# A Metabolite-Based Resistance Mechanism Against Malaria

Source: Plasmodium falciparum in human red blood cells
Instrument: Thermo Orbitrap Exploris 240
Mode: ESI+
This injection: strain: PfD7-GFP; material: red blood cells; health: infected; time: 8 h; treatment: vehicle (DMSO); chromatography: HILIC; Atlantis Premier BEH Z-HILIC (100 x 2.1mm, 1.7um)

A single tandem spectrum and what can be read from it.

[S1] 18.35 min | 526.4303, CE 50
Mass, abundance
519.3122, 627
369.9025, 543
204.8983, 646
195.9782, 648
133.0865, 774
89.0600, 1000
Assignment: Best ion formula, uncertain: C27H60NO8+. Much of the strong signal is not assigned to this ion.
